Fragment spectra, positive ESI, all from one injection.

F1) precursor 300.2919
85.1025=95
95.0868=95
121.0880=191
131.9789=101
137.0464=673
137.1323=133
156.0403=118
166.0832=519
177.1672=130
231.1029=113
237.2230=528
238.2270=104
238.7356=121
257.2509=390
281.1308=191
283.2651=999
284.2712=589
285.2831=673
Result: Best ion formula, uncertain: C18H38NO2+. Eluted at 31 s.

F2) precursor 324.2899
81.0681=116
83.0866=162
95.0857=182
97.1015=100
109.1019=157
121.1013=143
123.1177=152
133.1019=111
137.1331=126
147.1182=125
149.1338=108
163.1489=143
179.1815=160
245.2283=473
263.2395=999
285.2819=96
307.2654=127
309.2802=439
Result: Precursor loses NH3 to 307.2654. Ranked ion formulas (unconfirmed): C20H38NO2+ (92% of fragment height). If C20H38NO2+: assigned ions: 307.2654 C20H35O2+, 285.2819 C18H37O2+, 263.2395 C18H31O+, 245.2283 C18H29+, 179.1815 C13H23+, 163.1489 C12H19+, 149.1338 C11H17+, 147.1182 C11H15+, 137.1331 C10H17+, 133.1019 C10H13+, 123.1177 C9H15+, 121.1013 C9H13+, 109.1019 C8H13+, 97.1015 C7H13+, 95.0857 C7H11+, 83.0866 C6H11+. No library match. Eluted at 40 s.

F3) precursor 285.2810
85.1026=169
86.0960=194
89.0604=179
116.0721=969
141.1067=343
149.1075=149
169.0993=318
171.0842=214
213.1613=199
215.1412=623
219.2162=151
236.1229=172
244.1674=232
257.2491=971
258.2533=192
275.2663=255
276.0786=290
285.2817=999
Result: Precursor loses C2H4 to 257.2491. Small ions: 89.0604 C4H9O2+, 85.1026 C6H13+. Often a marker: 89.0604 (polyethylene glycol unit); isomers are possible. No confident formula. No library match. Eluted at 100 s.

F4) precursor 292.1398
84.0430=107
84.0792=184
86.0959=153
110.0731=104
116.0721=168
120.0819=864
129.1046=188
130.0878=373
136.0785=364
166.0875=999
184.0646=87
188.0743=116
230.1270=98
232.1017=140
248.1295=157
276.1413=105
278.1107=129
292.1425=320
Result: Precursor loses C6H10O5 to 130.0878. Small ions: 129.1046 C6H13N2O+, 116.0721 C5H10NO2+, 86.0959 C5H12N+. Often a marker: 86.0959 (leucine or isoleucine immonium); isomers are possible. No confident formula. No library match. Eluted at 124 s.

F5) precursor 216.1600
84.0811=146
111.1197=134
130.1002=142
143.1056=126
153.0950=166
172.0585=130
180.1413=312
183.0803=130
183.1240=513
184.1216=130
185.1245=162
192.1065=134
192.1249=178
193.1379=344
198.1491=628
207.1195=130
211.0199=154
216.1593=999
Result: Ion formula C11H22NO3+; adduct and structure open. Eluted at 135 s.

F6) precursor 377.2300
84.0818=217 <C5H10N+>
86.0972=517 <C5H12N+>
116.0703=304 <C5H10NO2+>
120.0800=235 <C8H10N+>
129.1031=368 <C6H13N2O+>
132.1045=241 <C6H14NO2+>
143.1220=215
164.1083=271 <C10H14NO+>
200.1324=661
215.1409=310 <C10H19N2O3+ loss of C7H14O4>
218.1469=301
233.1363=213
255.0788=205
261.1277=383 <C14H17N2O3+ loss of C3H16O4>
323.1968=740 <C17H27N2O4+ loss of 3 H2O>
341.2036=269
375.2050=392
377.2290=999 <C17H33N2O7+ precursor>
Result: C17H33N2O7+; most likely C17H32N2O7 as [M+H]+. No structure assigned. This scan alone may not settle the call. Eluted at 135 s.

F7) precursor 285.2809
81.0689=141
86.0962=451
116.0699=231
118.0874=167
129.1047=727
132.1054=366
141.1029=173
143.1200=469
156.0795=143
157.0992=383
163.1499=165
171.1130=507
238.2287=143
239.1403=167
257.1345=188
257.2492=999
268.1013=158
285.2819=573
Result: Precursor loses C2H4 to 257.2492. No confident formula. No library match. Eluted at 138 s.

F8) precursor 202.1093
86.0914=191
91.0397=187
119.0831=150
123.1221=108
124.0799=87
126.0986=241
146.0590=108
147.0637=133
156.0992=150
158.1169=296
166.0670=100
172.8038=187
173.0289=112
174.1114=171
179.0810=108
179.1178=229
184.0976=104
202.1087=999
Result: Best ion formula, uncertain: C9H16NO4+. This scan alone may not settle the call. Eluted at 138 s.

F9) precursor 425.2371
86.0958=300 <C5H12N+>
116.0703=191 <C5H10NO2+>
120.0814=284 <C8H10N+>
121.0852=81
129.1041=77 <C6H13N2O+>
136.0753=151 <C8H10NO+>
140.1066=108
190.0885=104 <C11H12NO2+>
201.1256=69 <C9H17N2O3+>
213.1255=999 <C10H17N2O3+>
217.1210=75
229.1552=97 <C11H21N2O3+ loss of C9H12N2O3>
244.1292=75 <C10H18N3O4+ loss of C10H15NO2>
267.1372=106
405.2209=110
422.7416=70
423.1895=78
423.2351=213
Result: Best ion formula, uncertain: C20H33N4O6+. This scan alone may not settle the call. Eluted at 145 s.

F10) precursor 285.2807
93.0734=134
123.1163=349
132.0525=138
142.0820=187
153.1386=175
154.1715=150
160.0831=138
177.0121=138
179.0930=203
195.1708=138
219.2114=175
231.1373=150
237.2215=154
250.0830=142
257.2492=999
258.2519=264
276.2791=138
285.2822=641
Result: Best ion formula, uncertain: C18H37O2+. Some main peaks are unassigned, so the spectrum may be mixed. Eluted at 206 s.

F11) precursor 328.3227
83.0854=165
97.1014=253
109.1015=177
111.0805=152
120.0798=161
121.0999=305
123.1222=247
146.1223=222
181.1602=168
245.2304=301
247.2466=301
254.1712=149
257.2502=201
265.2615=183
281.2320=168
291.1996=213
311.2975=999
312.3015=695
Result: Ion formula C20H42NO2+; adduct and structure open. Some main peaks are unassigned, so the spectrum may be mixed. Eluted at 206 s.

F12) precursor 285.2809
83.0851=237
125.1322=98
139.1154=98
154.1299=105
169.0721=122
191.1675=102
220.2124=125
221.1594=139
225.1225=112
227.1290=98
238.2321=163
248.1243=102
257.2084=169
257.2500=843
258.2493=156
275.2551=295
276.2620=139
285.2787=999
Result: Tentatively ethyl hexadecanoate, CCCCCCCCCCCCCCCC(=O)OCC or a related isomer (C18H36O2, [M+H]+). Eluted at 237 s.

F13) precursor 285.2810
89.0566=70
95.0874=97 <C7H11+ loss of C11H26O2>
97.1006=83 <C7H13+ loss of C11H24O2>
103.0770=83 <C5H11O2+ loss of C13H26>
119.0880=83
139.1151=121
163.1467=97
211.1361=76
219.2170=153
238.2306=209
250.1315=81
257.2493=999 <C16H33O2+ loss of C2H4>
258.2578=193
273.1498=150
275.2581=173
282.1163=76
283.1707=85
285.2788=882 <C18H37O2+ precursor>
Result: Tentatively ethyl hexadecanoate, CCCCCCCCCCCCCCCC(=O)OCC or a related isomer (C18H36O2, [M+H]+). Eluted at 277 s.
Possible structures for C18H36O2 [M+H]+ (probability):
  58% ethyl hexadecanoate, CCCCCCCCCCCCCCCC(=O)OCC
  4% stearic acid, CCCCCCCCCCCCCCCCCC(=O)O
  38% something else

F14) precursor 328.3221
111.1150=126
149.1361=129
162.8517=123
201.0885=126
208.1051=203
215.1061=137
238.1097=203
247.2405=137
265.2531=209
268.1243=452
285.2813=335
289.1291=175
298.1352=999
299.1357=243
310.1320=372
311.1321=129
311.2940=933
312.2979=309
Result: Best ion formula, uncertain: C20H42NO2+. Some main peaks are unassigned, so the spectrum may be mixed. Eluted at 341 s.

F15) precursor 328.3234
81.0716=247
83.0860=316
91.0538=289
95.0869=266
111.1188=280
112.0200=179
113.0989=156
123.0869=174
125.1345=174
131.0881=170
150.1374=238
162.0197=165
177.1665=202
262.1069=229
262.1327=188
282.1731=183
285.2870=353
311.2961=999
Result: Best ion formula, uncertain: C20H42NO2+. Some main peaks are unassigned, so the spectrum may be mixed. Eluted at 361 s.

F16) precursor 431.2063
81.0354=139 <C5H5O+>
119.0866=794 <C9H11+>
133.0658=999 <C9H9O+>
135.0810=208 <C9H11O+>
137.0449=144 <C4H9O5+>
159.1184=133 <C12H15+>
279.1285=212
281.1376=305 <C15H21O5+ loss of C9H10O2>
297.1351=712 <C15H21O6+ loss of C9H10O>
298.1342=206
311.2180=144
321.2607=153
411.2971=354
413.2998=183
415.2063=365
416.2164=157
429.2686=168
429.3731=135
Result: Best ion formula, uncertain: C24H31O7+. Eluted at 367 s.

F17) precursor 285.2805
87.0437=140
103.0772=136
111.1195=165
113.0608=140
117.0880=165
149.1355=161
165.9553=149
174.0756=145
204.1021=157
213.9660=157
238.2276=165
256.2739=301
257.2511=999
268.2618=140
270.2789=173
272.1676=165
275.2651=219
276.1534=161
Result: Tentatively ethyl hexadecanoate, CCCCCCCCCCCCCCCC(=O)OCC or a related isomer (C18H36O2, [M+H]+). Some main peaks are unassigned, so the spectrum may be mixed. Eluted at 413 s.

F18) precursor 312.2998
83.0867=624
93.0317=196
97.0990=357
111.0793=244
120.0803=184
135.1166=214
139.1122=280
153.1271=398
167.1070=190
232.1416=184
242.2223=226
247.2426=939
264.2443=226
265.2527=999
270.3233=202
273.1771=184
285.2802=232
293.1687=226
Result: Small ions: 83.0867 C6H11+. No confident formula. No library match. Eluted at 424 s.

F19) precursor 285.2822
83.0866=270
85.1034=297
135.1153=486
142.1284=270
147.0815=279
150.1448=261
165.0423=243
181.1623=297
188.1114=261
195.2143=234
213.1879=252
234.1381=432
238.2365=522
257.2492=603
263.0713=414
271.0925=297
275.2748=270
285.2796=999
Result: Precursor loses C2H4 to 257.2492. Small ions: 85.1034 C6H13+, 83.0866 C6H11+. No confident formula. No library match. Eluted at 491 s.

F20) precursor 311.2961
81.0696=239 <C6H9+>
83.0845=246 <C6H11+>
97.1023=168 <C7H13+>
121.1023=216 <C9H13+ loss of C11H26O2>
157.1280=164
163.1480=242 <C12H19+ loss of C8H20O2>
168.1866=127
191.1804=164
210.9700=138
227.2121=134
245.2294=485 <C18H29+ loss of C2H10O2>
247.2478=201
248.2509=224
263.2376=306 <C18H31O+ loss of C2H8O>
265.2529=999 <C18H33O+ loss of C2H6O>
266.2544=130
309.2761=347
311.2979=529 <C20H39O2+ precursor>
Result: Likely the lipid FA 18:1 ethyl ester (C20H38O2, [M+H]+). Eluted at 503 s.

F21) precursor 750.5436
184.0755=343
203.1800=145 <C15H23+>
292.3068=166
343.1882=118
361.2756=636 <C23H37O3+>
362.2806=230
387.2868=137
390.2851=125
391.2863=112 <C24H39O4+>
392.3004=114
478.3344=139 <C24H49NO6P+>
504.3549=109
609.5232=519
610.5322=174 <C37H73NO3P+ loss of C6H4O4>
612.5366=141
747.5124=163
748.5207=302
750.5489=999 <C43H77NO7P+ precursor>
Result: Best ion formula, uncertain: C43H77NO7P+. Eluted at 525 s.

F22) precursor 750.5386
184.0754=692
330.2784=108
343.1940=201 <C21H27O4+>
361.2754=429 <C23H37O3+>
362.2789=253
385.2746=187
387.2908=179 <C25H39O3+>
390.2788=356
478.3232=174
479.3321=187 <C28H48O4P+>
484.2871=163 <C25H43NO6P+>
587.9036=111
609.5253=426
610.5304=160
611.5400=119
612.5366=159
748.5270=248
750.5422=999 <C43H77NO7P+ precursor>
Result: Best ion formula, uncertain: C43H77NO7P+. Eluted at 566 s.

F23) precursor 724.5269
86.0960=127 <C5H12N+>
146.9832=866 <C4H4O4P+>
184.0757=463
266.2887=155 <C18H36N+>
361.2762=999 <C23H37O3+>
362.2768=165
364.2629=303
365.2671=118
523.4720=448
542.4893=335
545.4564=355
583.5114=204 <C39H67O3+ loss of C2H8NO4P>
585.5250=151
666.4865=352 <C38H69NO6P+ loss of C3H6O>
668.4937=167
669.4549=553
722.4916=205
724.5239=743 <C41H75NO7P+ precursor>
Result: Best ion formula, uncertain: C41H75NO7P+. Eluted at 570 s.

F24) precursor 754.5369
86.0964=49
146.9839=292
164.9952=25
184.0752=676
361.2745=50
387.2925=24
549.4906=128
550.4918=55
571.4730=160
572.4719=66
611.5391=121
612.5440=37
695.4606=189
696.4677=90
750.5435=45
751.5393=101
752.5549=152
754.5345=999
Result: Precursor loses C3H9N to 695.4606. Small ions: 86.0964 C5H12N+. No confident formula. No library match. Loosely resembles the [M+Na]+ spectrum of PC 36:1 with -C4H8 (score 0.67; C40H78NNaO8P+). Eluted at 572 s.

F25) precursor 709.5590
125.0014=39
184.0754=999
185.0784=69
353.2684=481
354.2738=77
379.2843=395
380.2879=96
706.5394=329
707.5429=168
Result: Ranked ion formulas (unconfirmed): C40H78NaO8+ (95% of fragment height). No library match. Eluted at 585 s.

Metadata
Species: Mus musculus
Acquired on: maXis
Preparation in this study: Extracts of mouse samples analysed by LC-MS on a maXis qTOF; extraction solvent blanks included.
This injection: genotype: Cd8a knockout; model: MUP-uPA
Data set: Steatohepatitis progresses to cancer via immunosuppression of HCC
